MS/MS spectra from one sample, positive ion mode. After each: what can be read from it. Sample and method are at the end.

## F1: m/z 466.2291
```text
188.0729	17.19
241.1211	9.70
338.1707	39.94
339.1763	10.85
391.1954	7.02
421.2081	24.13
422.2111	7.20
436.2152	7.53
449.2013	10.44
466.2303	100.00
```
Likely formula C19H33N5O7 ([M+Na]+, ion C19H33N5NaO7+). Retention 2.1 min.
Assigned peaks: 188.0729: C11H10NO2+ | 391.1954: C17H28N4NaO5+ (loss of C2H5NO2) | 421.2081: C18H30N4NaO6+ (loss of CH3NO) | 436.2152: C18H31N5NaO6+ (loss of CH2O) | 449.2013: C19H30N4NaO7+ (loss of NH3) | 466.2303: precursor

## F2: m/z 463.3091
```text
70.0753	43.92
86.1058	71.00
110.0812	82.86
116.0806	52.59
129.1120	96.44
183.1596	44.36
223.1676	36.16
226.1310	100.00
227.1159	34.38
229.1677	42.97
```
Not annotated. Retention 3.4 min.

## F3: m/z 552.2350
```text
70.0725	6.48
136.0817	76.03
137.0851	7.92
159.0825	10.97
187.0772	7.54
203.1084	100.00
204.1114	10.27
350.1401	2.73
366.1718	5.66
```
Likely formula C24H33N5O10 ([M+H]+, ion C24H34N5O10+). A better scan would help confirm this. Retention 2.5 min.
Assigned peaks: 187.0772: C12H11O2+ | 203.1084: C13H15O2+ | 366.1718: C22H24NO4+ (loss of C2H10N4O6)
Structure candidates for C24H33N5O10 [M+H]+, most likely first: CC(NC(=O)C(N)CC(=O)O)C(=O)NC(Cc1ccc(O)cc1)C(=O)N1CCCC1C(=O)NC(CO)C(=O)O: 39% | not listed: 61%

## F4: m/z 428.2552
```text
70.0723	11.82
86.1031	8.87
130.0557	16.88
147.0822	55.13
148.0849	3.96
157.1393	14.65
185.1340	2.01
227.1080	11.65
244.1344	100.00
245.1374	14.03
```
Tentative composition C19H34N5O6+. Much of the strong signal is not assigned to this ion. Retention 2.5 min.

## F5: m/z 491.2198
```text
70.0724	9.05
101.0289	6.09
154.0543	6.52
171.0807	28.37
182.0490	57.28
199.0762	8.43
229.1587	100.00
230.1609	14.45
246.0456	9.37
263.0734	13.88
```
Likely formula C20H34N4O8S ([M+H]+, ion C20H35N4O8S+). Likely class: Polypeptides. A better scan would help confirm this. Retention 2.3 min.
Assigned peaks: 154.0543: C4H12NO3S+ | 171.0807: C12H11O+ | 182.0490: C5H12NO4S+ | 229.1587: C16H21O+

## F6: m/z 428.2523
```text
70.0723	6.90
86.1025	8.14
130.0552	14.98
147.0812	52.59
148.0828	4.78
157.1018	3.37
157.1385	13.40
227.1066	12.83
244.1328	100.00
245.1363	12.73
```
Tentative composition C19H34N5O6+. Retention 2.2 min.
Assigned peaks: 147.0812: C10H11O+ | 227.1066: C15H15O2+
Structure candidates for C19H33N5O6 [M+H]+, most likely first: CCC(C)C(NC(=O)C(C)N)C(=O)N1CCCC1C(=O)NC(CCC(N)=O)C(=O)O (in silico): 9% | CC(C)CC(NC(=O)C(C)N)C(=O)N1CCCC1C(=O)NC(CCC(N)=O)C(=O)O (in silico): 4% | not listed: 87%

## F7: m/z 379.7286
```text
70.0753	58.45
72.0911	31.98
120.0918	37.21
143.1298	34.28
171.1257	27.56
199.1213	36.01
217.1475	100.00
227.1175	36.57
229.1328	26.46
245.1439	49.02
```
Not annotated. Retention 3.5 min.

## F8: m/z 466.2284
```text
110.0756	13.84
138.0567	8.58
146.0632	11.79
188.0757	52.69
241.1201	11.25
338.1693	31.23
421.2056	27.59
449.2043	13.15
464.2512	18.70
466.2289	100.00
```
Likely formula C19H33N5O7 ([M+Na]+, ion C19H33N5NaO7+). Retention 1.9 min.
Assigned peaks: 138.0567: C7H8NO2+ | 421.2056: C18H30N4NaO6+ (loss of CH3NO) | 449.2043: C19H30N4NaO7+ (loss of NH3) | 466.2289: precursor

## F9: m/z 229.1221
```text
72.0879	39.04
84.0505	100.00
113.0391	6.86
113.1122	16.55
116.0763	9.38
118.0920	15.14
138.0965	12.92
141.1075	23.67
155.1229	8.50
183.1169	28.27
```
Neutral losses: CH2O2 to 183.1169. Retention 2.1 min.

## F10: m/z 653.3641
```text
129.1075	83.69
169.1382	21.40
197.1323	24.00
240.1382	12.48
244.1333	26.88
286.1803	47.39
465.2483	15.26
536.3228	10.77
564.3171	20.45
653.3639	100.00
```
Likely formula C29H48N8O9 ([M+H]+, ion C29H49N8O9+). Likely class: Polypeptides. Retention 2.4 min.
Assigned peaks: 197.1323: C15H17+ | 240.1382: C16H18NO+ | 536.3228: C25H42N7O6+ (loss of C4H7NO3) | 564.3171: C26H42N7O7+ (loss of C3H7NO2) | 653.3639: precursor
Structure candidates for C29H48N8O9 [M+H]+, most likely first: CC(NC(=O)C(NC(=O)C1CCCN1C(=O)C(CCCCN)NC(=O)C(CCC(N)=O)NC(=O)C1CCC(=O)N1)C(C)C)C(=O)O (in silico): 14% | not listed: 86%

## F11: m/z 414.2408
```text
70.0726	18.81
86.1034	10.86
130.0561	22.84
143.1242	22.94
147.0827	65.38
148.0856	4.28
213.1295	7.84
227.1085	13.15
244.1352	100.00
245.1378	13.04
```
Tentative composition C18H32N5O6+. A better scan would help confirm this. Much of the strong signal is not assigned to this ion. Retention 2.6 min.

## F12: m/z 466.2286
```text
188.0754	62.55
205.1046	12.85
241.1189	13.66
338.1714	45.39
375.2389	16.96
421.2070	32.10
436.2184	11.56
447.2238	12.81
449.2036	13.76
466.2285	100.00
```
Likely formula C19H33N5O7 ([M+Na]+, ion C19H33N5NaO7+). Retention 1.9 min.
Assigned peaks: 205.1046: C8H14N4NaO+ | 375.2389: C18H32N4NaO3+ (loss of CHNO4) | 421.2070: C18H30N4NaO6+ (loss of CH3NO) | 436.2184: C18H31N5NaO6+ (loss of CH2O) | 449.2036: C19H30N4NaO7+ (loss of NH3) | 466.2285: precursor

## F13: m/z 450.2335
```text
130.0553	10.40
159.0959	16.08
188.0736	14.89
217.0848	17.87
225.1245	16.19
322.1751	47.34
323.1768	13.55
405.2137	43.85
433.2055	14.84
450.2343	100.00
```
Likely formula C19H33N5O6 ([M+Na]+, ion C19H33N5NaO6+). Likely class: Polypeptides. A better scan would help confirm this. Retention 2.1 min.
Assigned peaks: 405.2137: C18H30N4NaO5+ (loss of CH3NO) | 433.2055: C19H30N4NaO6+ (loss of NH3) | 450.2343: precursor
Structure candidates for C19H33N5O6 [M+Na]+, most likely first: CC(C)CC(NC(=O)C(C)N)C(=O)N1CCCC1C(=O)NC(CCC(N)=O)C(=O)O (in silico): 11% | CCC(C)C(NC(=O)C(C)N)C(=O)N1CCCC1C(=O)NC(CCC(N)=O)C(=O)O (in silico): 4% | not listed: 85%

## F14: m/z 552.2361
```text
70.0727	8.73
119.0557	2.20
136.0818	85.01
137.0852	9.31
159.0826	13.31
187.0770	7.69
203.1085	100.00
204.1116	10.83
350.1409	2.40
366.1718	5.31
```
Tentative composition C24H34N5O10+. A better scan would help confirm this. Retention 2.6 min.
Assigned peaks: 187.0770: C12H11O2+ | 203.1085: C13H15O2+ | 366.1718: C22H24NO4+ (loss of C2H10N4O6)
Structure candidates for C24H33N5O10 [M+H]+, most likely first: CC(NC(=O)C(N)CC(=O)O)C(=O)NC(Cc1ccc(O)cc1)C(=O)N1CCCC1C(=O)NC(CO)C(=O)O: 29% | not listed: 71%

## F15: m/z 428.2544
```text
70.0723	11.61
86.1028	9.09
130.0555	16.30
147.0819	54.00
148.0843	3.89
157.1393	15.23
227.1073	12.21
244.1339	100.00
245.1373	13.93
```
Tentative composition C19H34N5O6+. Much of the strong signal is not assigned to this ion. Retention 2.4 min.

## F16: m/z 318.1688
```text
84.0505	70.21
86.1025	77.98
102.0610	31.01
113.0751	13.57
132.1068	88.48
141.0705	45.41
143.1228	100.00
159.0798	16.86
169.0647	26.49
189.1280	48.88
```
Tentative composition C13H24N3O6+. The call may need more than this one scan. Much of the strong signal is not assigned to this ion. Retention 2.0 min.

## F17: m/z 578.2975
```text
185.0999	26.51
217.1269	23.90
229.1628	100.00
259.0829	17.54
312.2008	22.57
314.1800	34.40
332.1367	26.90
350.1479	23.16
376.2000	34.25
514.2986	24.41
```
Tentative formulas, best first: C27H48NO10S+ (score 0.10, explains 93%). Retention 2.8 min.

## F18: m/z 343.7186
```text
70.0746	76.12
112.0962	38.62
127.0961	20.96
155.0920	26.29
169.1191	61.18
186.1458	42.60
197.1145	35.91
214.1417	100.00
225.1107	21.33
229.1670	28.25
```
No annotation. Retention 3.3 min.

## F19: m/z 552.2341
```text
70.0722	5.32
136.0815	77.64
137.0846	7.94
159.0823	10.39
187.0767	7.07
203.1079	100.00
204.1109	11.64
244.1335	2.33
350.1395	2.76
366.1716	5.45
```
Likely formula C24H33N5O10 ([M+H]+, ion C24H34N5O10+). A better scan would help confirm this. Retention 2.5 min.
Assigned peaks: 159.0823: C11H11O+ | 187.0767: C12H11O2+ | 203.1079: C13H15O2+ | 366.1716: C22H24NO4+ (loss of C2H10N4O6)
Structure candidates for C24H33N5O10 [M+H]+, most likely first: CC(NC(=O)C(N)CC(=O)O)C(=O)NC(Cc1ccc(O)cc1)C(=O)N1CCCC1C(=O)NC(CO)C(=O)O: 39% | not listed: 61%

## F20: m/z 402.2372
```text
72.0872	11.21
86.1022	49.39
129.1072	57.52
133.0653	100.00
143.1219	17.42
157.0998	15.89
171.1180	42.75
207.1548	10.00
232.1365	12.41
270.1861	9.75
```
Tentative composition C17H32N5O6+. The call may need more than this one scan. Retention 2.3 min.
Assigned peaks: 133.0653: C9H9O+ | 157.0998: C12H13+ | 171.1180: C13H15+

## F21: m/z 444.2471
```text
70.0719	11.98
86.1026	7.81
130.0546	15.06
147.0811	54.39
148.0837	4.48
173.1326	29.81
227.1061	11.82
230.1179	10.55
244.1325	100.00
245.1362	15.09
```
Likely formula C19H33N5O7 ([M+H]+, ion C19H34N5O7+). A better scan would help confirm this. Retention 2.1 min.
Assigned peaks: 147.0811: C10H11O+ | 173.1326: C13H17+ | 227.1061: C15H15O2+ | 230.1179: C14H16NO2+ | 244.1325: C15H18NO2+
Structure candidates for C19H33N5O7 [M+H]+, most likely first: CCC(C)C(NC(=O)C(N)CO)C(=O)N1CCCC1C(=O)NC(CCC(N)=O)C(=O)O (in silico): 10% | CC(C)CC(NC(=O)C(N)CO)C(=O)N1CCCC1C(=O)NC(CCC(N)=O)C(=O)O (in silico): 5% | not listed: 85%

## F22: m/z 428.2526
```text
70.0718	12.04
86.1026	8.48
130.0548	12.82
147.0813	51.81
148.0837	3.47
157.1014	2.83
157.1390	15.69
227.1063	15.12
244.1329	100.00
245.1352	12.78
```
Tentative composition C19H34N5O6+. Retention 2.3 min.
Assigned peaks: 147.0813: C10H11O+ | 227.1063: C15H15O2+
Structure candidates for C19H33N5O6 [M+H]+, most likely first: CCC(C)C(NC(=O)C(C)N)C(=O)N1CCCC1C(=O)NC(CCC(N)=O)C(=O)O (in silico): 9% | CC(C)CC(NC(=O)C(C)N)C(=O)N1CCCC1C(=O)NC(CCC(N)=O)C(=O)O (in silico): 4% | not listed: 87%

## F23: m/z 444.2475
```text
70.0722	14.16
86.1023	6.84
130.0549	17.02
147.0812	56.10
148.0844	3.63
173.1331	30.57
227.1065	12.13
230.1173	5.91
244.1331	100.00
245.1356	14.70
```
Likely formula C19H33N5O7 ([M+H]+, ion C19H34N5O7+). A better scan would help confirm this. Retention 2.3 min.
Assigned peaks: 147.0812: C10H11O+ | 173.1331: C13H17+ | 227.1065: C15H15O2+ | 230.1173: C14H16NO2+ | 244.1331: C15H18NO2+
Structure candidates for C19H33N5O7 [M+H]+, most likely first: CCC(C)C(NC(=O)C(N)CO)C(=O)N1CCCC1C(=O)NC(CCC(N)=O)C(=O)O (in silico): 11% | CC(C)CC(NC(=O)C(N)CO)C(=O)N1CCCC1C(=O)NC(CCC(N)=O)C(=O)O (in silico): 6% | not listed: 83%

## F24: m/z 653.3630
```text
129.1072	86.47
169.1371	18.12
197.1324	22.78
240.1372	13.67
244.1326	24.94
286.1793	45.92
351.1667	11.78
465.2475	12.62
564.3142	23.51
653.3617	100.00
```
Likely formula C29H48N8O9 ([M+H]+, ion C29H49N8O9+). Retention 2.2 min.
Assigned peaks: 197.1324: C15H17+ | 564.3142: C26H42N7O7+ (loss of C3H7NO2) | 653.3617: precursor
Structure candidates for C29H48N8O9 [M+H]+, most likely first: CC(NC(=O)C(NC(=O)C1CCCN1C(=O)C(CCCCN)NC(=O)C(CCC(N)=O)NC(=O)C1CCC(=O)N1)C(C)C)C(=O)O (in silico): 14% | not listed: 86%

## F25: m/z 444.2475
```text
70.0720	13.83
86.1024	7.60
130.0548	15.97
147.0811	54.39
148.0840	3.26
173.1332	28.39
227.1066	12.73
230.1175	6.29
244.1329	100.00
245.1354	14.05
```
Likely formula C19H33N5O7 ([M+H]+, ion C19H34N5O7+). A better scan would help confirm this. Retention 2.2 min.
Assigned peaks: 147.0811: C10H11O+ | 173.1332: C13H17+ | 227.1066: C15H15O2+ | 230.1175: C14H16NO2+ | 244.1329: C15H18NO2+
Structure candidates for C19H33N5O7 [M+H]+, most likely first: CCC(C)C(NC(=O)C(N)CO)C(=O)N1CCCC1C(=O)NC(CCC(N)=O)C(=O)O (in silico): 11% | CC(C)CC(NC(=O)C(N)CO)C(=O)N1CCCC1C(=O)NC(CCC(N)=O)C(=O)O (in silico): 6% | not listed: 83%

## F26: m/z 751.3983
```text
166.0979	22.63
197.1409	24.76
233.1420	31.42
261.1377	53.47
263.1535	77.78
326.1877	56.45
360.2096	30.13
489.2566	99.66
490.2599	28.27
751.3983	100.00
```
No confident match or formula. Retention 3.5 min.

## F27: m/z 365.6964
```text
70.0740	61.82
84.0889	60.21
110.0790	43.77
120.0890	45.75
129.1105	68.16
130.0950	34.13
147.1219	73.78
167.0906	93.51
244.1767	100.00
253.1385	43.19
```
Unassigned. Retention 3.0 min.

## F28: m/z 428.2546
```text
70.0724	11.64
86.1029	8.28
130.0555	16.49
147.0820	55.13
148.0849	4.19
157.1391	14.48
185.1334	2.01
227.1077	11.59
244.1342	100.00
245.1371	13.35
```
Tentative composition C19H34N5O6+. Much of the strong signal is not assigned to this ion. Retention 2.5 min.

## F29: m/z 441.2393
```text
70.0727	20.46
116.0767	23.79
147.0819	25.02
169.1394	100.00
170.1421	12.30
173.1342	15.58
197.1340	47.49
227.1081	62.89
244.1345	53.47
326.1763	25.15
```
Tentative composition C20H33N4O7+. The call may need more than this one scan. Retention 2.5 min.
Assigned peaks: 147.0819: C10H11O+ | 173.1342: C13H17+ | 197.1340: C15H17+ | 227.1081: C15H15O2+ | 244.1345: C15H18NO2+ (loss of C5H15N3O5)

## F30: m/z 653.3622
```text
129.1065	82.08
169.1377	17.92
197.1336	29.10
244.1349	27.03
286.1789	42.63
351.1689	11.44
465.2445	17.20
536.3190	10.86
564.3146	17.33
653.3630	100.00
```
Likely formula C29H48N8O9 ([M+H]+, ion C29H49N8O9+). Retention 2.2 min.
Assigned peaks: 197.1336: C15H17+ | 536.3190: C25H42N7O6+ (loss of C4H7NO3) | 564.3146: C26H42N7O7+ (loss of C3H7NO2) | 653.3630: precursor
Structure candidates for C29H48N8O9 [M+H]+, most likely first: CC(NC(=O)C(NC(=O)C1CCCN1C(=O)C(CCCCN)NC(=O)C(CCC(N)=O)NC(=O)C1CCC(=O)N1)C(C)C)C(=O)O (in silico): 14% | not listed: 86%

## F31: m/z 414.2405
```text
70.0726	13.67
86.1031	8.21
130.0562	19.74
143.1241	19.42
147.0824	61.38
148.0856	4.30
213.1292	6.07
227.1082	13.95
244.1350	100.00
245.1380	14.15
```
Tentative composition C18H32N5O6+. A better scan would help confirm this. Retention 2.6 min.

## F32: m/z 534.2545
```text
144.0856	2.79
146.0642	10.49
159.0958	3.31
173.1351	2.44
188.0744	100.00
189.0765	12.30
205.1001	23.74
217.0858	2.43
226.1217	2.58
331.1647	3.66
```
Likely formula C25H35N5O8 ([M+H]+, ion C25H36N5O8+). Retention 1.9 min.

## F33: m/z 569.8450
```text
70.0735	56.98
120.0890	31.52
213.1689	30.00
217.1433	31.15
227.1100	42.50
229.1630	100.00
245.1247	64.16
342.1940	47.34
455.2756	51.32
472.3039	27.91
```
No annotation. Retention 3.9 min.

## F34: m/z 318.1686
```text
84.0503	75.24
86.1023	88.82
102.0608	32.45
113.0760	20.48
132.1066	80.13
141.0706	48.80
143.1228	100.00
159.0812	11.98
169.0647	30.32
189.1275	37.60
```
Tentative composition C13H24N3O6+. The call may need more than this one scan. Much of the strong signal is not assigned to this ion. Retention 1.9 min.

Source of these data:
Source: Staphylococcus aureus
MS platform: maXis
Preparation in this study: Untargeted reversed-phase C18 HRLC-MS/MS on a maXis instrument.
Medium: RPMI
Method: RP-C18 untargeted LC-MS/MS, maXis
Dataset: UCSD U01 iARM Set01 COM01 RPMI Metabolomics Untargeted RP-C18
